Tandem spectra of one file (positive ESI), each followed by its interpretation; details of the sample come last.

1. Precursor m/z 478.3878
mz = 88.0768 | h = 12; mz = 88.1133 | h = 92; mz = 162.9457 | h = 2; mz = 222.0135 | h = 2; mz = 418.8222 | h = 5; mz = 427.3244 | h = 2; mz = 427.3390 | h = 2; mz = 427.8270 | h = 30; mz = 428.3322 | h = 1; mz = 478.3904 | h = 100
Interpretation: Best ion formula, uncertain: C29H52NO4+. This scan alone may not settle the call. Elutes at 8.2 min.

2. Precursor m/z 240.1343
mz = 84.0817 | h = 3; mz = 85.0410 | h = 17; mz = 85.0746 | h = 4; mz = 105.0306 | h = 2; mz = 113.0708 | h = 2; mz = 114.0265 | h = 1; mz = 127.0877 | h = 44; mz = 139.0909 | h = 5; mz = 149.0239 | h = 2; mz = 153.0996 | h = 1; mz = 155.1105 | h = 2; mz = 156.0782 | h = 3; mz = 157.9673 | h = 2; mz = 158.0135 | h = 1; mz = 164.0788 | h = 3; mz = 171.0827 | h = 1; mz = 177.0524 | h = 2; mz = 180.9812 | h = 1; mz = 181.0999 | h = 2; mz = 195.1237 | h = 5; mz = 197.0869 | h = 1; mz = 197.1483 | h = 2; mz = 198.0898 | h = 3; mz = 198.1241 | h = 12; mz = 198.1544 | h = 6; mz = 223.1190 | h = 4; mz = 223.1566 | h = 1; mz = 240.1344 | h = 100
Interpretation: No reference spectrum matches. Formula: undetermined. Neutral losses: C2H2O to 198.1241. Low-mass fragments fit 84.0817 C5H10N+. Elutes at 8.2 min.

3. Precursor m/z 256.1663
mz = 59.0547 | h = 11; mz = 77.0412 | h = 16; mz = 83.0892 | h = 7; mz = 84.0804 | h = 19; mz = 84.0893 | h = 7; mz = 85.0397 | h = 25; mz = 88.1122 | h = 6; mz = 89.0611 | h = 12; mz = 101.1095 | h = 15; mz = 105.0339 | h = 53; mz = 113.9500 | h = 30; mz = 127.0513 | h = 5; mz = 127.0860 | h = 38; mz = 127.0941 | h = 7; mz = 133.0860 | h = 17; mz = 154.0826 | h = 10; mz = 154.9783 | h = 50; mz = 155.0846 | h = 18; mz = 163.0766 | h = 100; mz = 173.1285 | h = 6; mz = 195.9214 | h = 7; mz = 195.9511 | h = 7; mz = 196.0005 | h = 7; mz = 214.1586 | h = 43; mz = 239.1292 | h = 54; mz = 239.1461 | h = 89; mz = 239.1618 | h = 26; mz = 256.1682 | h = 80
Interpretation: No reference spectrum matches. Formula: undetermined. Low-mass fragments fit 88.1122 C5H14N+, 85.0397 C3H5N2O+, 84.0804 C5H10N+. Commonly read as 84.0804 (lysine or pipecolate immonium), though other structures fit. Elutes at 8.1 min.

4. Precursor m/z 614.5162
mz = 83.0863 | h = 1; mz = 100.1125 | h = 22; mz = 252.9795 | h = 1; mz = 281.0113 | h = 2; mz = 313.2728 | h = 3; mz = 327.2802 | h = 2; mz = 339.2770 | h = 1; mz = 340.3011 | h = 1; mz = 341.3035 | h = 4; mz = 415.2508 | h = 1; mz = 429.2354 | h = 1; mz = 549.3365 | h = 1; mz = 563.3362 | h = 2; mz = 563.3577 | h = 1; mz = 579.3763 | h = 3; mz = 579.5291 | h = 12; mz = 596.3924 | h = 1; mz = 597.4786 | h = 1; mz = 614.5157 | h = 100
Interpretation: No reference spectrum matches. Formula: undetermined. Low-mass fragments fit 100.1125 C6H14N+, 83.0863 C6H11+. Elutes at 8.2 min.

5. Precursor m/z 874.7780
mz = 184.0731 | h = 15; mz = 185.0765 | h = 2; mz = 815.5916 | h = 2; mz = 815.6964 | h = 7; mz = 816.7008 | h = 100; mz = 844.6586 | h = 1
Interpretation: Best ion formula, uncertain: C50H104N3O8+. Another ion of the same compound would help confirm this. Elutes at 8.3 min.
Fragment ions: 184.0731: C9H12O4+•; 816.7008: C46H94N3O8+ (loss of C4H10)

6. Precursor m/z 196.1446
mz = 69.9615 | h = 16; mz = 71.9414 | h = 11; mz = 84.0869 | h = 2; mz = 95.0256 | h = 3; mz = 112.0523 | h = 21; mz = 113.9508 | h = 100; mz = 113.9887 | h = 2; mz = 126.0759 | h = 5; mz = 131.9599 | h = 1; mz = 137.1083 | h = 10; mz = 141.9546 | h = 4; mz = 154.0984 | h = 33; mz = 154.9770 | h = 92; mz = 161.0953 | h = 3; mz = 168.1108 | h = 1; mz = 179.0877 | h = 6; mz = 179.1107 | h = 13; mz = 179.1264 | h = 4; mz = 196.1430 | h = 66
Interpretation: Best ion formula, uncertain: C10H18N3O+. Another ion of the same compound would help confirm this. Some main peaks are unassigned, so the spectrum may be mixed. Elutes at 8.2 min.

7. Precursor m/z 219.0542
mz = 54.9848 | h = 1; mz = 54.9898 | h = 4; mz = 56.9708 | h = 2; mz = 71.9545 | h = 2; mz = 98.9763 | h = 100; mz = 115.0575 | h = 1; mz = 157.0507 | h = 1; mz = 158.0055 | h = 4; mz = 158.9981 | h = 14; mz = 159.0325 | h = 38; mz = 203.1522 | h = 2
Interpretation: Reads as metal adduct ion. Elutes at 8.2 min.

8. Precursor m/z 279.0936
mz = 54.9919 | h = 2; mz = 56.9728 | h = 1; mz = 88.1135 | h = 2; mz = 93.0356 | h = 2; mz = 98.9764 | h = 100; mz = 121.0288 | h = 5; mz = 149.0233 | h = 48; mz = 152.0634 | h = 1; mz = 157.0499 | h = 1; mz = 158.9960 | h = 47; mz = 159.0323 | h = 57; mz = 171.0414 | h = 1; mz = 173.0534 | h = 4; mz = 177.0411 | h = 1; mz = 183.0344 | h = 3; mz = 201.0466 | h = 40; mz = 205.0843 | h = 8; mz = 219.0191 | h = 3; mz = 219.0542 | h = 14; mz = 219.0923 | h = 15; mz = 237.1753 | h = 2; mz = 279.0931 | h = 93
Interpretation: Ion formula C18H16OP+; adduct and structure open. Some main peaks are unassigned, so the spectrum may be mixed. Elutes at 8.2 min.

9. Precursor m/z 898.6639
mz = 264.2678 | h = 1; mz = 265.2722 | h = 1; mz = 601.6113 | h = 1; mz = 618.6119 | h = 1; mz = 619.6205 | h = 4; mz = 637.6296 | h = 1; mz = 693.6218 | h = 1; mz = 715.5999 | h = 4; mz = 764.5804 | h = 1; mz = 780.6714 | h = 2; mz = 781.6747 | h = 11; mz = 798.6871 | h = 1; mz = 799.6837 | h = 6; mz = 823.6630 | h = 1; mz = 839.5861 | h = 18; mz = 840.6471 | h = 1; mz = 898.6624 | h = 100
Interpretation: Best ion formula, uncertain: C52H94NNaO7P+. This scan alone may not settle the call. Elutes at 8.0 min.

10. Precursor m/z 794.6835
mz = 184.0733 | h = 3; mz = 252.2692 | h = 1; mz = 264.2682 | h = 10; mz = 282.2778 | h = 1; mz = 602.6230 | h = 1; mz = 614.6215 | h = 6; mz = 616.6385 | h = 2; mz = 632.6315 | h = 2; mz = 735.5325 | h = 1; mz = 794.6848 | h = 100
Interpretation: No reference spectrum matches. Formula: undetermined. Neutral losses: C6H10O5 to 632.6315, C6H12O6 to 614.6215. Elutes at 8.3 min.

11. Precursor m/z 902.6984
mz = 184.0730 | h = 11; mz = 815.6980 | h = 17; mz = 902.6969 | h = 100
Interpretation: Best ion formula, uncertain: C54H97NO7P+. Elutes at 8.3 min.

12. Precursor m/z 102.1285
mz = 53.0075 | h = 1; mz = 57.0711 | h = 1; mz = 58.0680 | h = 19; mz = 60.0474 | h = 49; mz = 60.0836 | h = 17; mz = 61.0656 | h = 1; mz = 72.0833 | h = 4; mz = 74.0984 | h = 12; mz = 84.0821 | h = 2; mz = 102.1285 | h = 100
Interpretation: Best ion formula, uncertain: C6H16N+. Elutes at 8.0 min.

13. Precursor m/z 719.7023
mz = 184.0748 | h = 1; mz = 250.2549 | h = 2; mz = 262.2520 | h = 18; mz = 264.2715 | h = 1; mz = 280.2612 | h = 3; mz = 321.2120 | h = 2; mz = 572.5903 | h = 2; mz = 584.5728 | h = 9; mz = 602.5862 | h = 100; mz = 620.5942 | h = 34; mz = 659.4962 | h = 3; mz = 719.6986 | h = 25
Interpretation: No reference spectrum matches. Ranked ion formulas (unconfirmed): C46H91N2O3+, score 0.68. The first would be C46H90N2O3 as [M+H]+. Under C46H91N2O3+: assigned ions: 620.5942 C40H78NO3+, 602.5862 C40H76NO2+, 262.2520 C18H32N+. Elutes at 8.0 min.

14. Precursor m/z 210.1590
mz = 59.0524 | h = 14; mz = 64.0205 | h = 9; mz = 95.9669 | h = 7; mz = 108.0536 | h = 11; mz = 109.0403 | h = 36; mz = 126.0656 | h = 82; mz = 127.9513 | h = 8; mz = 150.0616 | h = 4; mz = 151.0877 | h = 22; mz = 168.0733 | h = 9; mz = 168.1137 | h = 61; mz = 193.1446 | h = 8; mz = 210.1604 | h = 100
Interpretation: Best ion formula, uncertain: C11H20N3O+. This scan alone may not settle the call. Elutes at 8.2 min.
Fragment ions: 109.0403: C5H5N2O+; 126.0656: C5H8N3O+ (loss of C6H12); 168.1137: C8H14N3O+ (loss of C3H6); 210.1604: precursor

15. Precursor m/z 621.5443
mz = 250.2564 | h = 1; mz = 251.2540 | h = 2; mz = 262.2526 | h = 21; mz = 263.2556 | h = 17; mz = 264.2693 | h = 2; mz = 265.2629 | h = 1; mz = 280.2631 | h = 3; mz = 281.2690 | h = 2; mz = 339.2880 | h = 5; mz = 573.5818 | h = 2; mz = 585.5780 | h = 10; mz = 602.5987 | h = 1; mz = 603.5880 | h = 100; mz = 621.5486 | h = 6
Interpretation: Best ion formula, uncertain: C39H73O5+. Some main peaks are unassigned, so the spectrum may be mixed. Elutes at 8.0 min.

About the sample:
Sample origin: Homo sapiens
This injection: treatment: rest; clinical group: scleroderma, high risk, borderline pulmonary pressures; material: plasma; method: reversed-phase LC-MS, positive mode, QTOF
Title: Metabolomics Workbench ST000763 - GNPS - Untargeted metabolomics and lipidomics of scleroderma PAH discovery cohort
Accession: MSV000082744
